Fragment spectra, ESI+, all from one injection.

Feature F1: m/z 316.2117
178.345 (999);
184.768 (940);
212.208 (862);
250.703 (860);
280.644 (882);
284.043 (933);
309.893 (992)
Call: Best ion formula, uncertain: C16H30NO5+. This scan alone may not settle the call. Some main peaks are unassigned, so the spectrum may be mixed. The spectrum may be mixed. RT = 572 s Energy setting: 30.

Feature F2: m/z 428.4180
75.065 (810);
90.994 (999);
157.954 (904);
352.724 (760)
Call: Best ion formula, uncertain: C27H55O3+. What was isolated is the M+1 isotope of that ion. RT = 572 s Energy setting: 30.

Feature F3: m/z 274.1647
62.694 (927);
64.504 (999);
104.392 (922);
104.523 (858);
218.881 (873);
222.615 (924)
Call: Best ion formula, uncertain: C13H24NO5+. This scan alone may not settle the call. Some main peaks are unassigned, so the spectrum may be mixed. RT = 573 s Energy setting: 30.

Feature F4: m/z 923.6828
184.073 (999) "C5H15NO4P+";
300.015 (72);
301.014 (56);
504.346 (67) "C33H46NO3+";
524.315 (106)
Call: A weak lead: PC 44:6;O, C52H92NO9P, [M+NH4]+. RT = 573 s Energy setting: 30.

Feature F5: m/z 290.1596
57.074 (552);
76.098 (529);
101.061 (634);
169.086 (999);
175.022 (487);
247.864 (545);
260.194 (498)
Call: Ion formula C13H24NO6+; adduct and structure open. This scan alone may not settle the call. Some main peaks are unassigned, so the spectrum may be mixed. RT = 573 s Energy setting: 30.

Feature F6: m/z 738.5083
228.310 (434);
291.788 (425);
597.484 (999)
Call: Ion formula C41H73NO8P+; adduct and structure open. This scan alone may not settle the call. RT = 573 s Energy setting: 30.

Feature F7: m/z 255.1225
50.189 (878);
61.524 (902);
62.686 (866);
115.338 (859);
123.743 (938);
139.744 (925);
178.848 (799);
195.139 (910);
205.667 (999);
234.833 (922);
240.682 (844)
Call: Best ion formula, uncertain: C13H19O5+. This ion alone may not settle the call. Some main peaks are unassigned, so the spectrum may be mixed. The spectrum may be mixed. RT = 574 s Energy setting: 30.

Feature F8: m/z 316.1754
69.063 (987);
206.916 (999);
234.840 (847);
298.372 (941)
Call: Best ion formula, uncertain: C15H26NO6+. This scan alone may not settle the call. Some main peaks are unassigned, so the spectrum may be mixed. The spectrum may be mixed. RT = 574 s Energy setting: 30.

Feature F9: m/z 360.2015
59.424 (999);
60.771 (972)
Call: Best ion formula, uncertain: C17H30NO7+. This scan alone may not settle the call. Some main peaks are unassigned, so the spectrum may be mixed. The spectrum may be mixed. RT = 574 s Energy setting: 30.

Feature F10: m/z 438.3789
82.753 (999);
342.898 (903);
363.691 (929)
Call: Best ion formula, uncertain: C23H52NO6+. This scan alone may not settle the call. Some main peaks are unassigned, so the spectrum may be mixed. RT = 574 s Energy setting: 30.

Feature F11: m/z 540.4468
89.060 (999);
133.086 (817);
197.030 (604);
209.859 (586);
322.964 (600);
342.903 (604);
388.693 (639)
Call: Best ion formula, uncertain: C28H62NO8+. Some main peaks are unassigned, so the spectrum may be mixed. RT = 574 s Energy setting: 30.

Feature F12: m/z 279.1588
57.819 (45);
70.305 (43);
81.447 (47);
88.137 (52);
149.023 (999) "C8H5O3+";
200.229 (41)
Call: Ion C16H23O4+, likely [M+H]+ of C16H22O4; structure open. Likely class: Benzene and substituted derivatives. This scan alone may not settle the call. RT = 575 s Energy setting: 30.
Ranked candidates for C16H22O4 [M+H]+: Dibutyl phthalate, CCCCOC(=O)c1ccccc1C(=O)OCCCC 30%; Diisobutyl phthalate, CC(C)COC(=O)c1ccccc1C(=O)OCC(C)C 10%; none of these 60%

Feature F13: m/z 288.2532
60.632 (390);
88.076 (491) "C4H10NO+";
106.086 (999) "C4H12NO2+";
172.426 (519)
Call: Likely Lauryl diethanolamide, CCCCCCCCCCCC(=O)N(CCO)CCO or a close isomer (C16H33NO3, [M+H]+). The spectrum may be mixed. RT = 575 s Energy setting: 30.
Ranked candidates for C16H33NO3 [M+H]+: Lauryl diethanolamide, CCCCCCCCCCCC(=O)N(CCO)CCO 44%; none of these 56%

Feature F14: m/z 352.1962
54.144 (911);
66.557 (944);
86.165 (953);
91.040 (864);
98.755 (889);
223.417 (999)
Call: Best ion formula, uncertain: C15H30NO8+. This ion alone may not settle the call. Some main peaks are unassigned, so the spectrum may be mixed. RT = 575 s Energy setting: 30.

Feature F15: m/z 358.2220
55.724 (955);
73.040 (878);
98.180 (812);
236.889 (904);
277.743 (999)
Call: Best ion formula, uncertain: C18H32NO6+. This ion alone may not settle the call. Some main peaks are unassigned, so the spectrum may be mixed. RT = 575 s Energy setting: 30.

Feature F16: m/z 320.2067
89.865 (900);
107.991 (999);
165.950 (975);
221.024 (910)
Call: Best ion formula, uncertain: C15H30NO6+. This ion alone may not settle the call. Some main peaks are unassigned, so the spectrum may be mixed. RT = 575 s Energy setting: 30.

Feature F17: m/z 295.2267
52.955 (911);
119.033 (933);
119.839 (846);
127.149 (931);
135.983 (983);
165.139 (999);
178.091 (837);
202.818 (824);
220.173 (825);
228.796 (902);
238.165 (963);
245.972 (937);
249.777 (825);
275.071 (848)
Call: Best ion formula, uncertain: C18H31O3+. This ion alone may not settle the call. Some main peaks are unassigned, so the spectrum may be mixed. The spectrum may be mixed. RT = 575 s Energy setting: 30.

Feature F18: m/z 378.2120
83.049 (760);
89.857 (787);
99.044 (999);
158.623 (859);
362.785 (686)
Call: Best ion formula, uncertain: C17H32NO8+. Some main peaks are unassigned, so the spectrum may be mixed. RT = 576 s Energy setting: 30.

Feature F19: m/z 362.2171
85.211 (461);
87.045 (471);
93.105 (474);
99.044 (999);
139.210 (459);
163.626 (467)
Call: Best ion formula, uncertain: C17H32NO7+. This scan alone may not settle the call. Some main peaks are unassigned, so the spectrum may be mixed. RT = 576 s Energy setting: 30.

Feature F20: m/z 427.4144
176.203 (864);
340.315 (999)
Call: Best ion formula, uncertain: C27H55O3+. This scan alone may not settle the call. Some main peaks are unassigned, so the spectrum may be mixed. RT = 576 s Energy setting: 30.

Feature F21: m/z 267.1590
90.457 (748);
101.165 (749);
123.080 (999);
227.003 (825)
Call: Best ion formula, uncertain: C15H23O4+. This scan alone may not settle the call. Some main peaks are unassigned, so the spectrum may be mixed. RT = 577 s Energy setting: 30.

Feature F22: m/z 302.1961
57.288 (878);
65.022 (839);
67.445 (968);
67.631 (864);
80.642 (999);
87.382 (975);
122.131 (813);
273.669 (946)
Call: Best ion formula, uncertain: C15H28NO5+. This scan alone may not settle the call. Some main peaks are unassigned, so the spectrum may be mixed. The spectrum may be mixed. RT = 577 s Energy setting: 30.

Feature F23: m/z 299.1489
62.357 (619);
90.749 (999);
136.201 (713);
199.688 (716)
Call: Best ion formula, uncertain: C15H23O6+. This ion alone may not settle the call. Some main peaks are unassigned, so the spectrum may be mixed. The spectrum may be mixed. RT = 577 s Energy setting: 30.

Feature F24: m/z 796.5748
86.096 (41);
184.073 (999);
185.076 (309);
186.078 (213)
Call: Best ion formula, uncertain: C45H81NO8P+. RT = 577 s Energy setting: 30.

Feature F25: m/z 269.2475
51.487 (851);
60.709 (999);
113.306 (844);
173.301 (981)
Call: Best ion formula, uncertain: C17H33O2+. This scan alone may not settle the call. Some main peaks are unassigned, so the spectrum may be mixed. The spectrum may be mixed. RT = 577 s Energy setting: 30.

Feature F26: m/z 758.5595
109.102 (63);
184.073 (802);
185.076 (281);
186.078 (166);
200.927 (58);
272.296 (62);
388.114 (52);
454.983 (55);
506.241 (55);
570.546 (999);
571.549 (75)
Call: Best ion formula, uncertain: C42H79NO8P+. What was isolated is the M+2 isotope of that ion. RT = 578 s Energy setting: 30.

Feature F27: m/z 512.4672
73.028 (202) "C3H5O2+";
112.119 (147);
133.086 (338);
368.351 (828) "C23H46NO2+";
512.467 (999) "C31H62NO4+ (precursor)"
Call: Best ion formula, uncertain: C31H62NO4+. RT = 578 s Energy setting: 30.

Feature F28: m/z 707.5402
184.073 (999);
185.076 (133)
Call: A weak lead: PC 30:0, C38H76NO8P, [M+H]+. What was isolated is the M+1 isotope of that ion. RT = 578 s Energy setting: 30.

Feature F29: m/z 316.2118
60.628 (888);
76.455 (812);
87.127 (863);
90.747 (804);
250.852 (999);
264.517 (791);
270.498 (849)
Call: Ion formula C16H30NO5+; adduct and structure open. This scan alone may not settle the call. Some main peaks are unassigned, so the spectrum may be mixed. The spectrum may be mixed. RT = 578 s Energy setting: 30.

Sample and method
Organism or sample type: Caenorhabditis elegans
Acquired on: Thermo Orbitrap ID-X Tribrid
Time: day 1 adult
Medium: NGM plates with OP50, 51 mM NaCl
Material: whole worms (day 1 adults)
Method: positive mode lipidomics, C18
Genotype: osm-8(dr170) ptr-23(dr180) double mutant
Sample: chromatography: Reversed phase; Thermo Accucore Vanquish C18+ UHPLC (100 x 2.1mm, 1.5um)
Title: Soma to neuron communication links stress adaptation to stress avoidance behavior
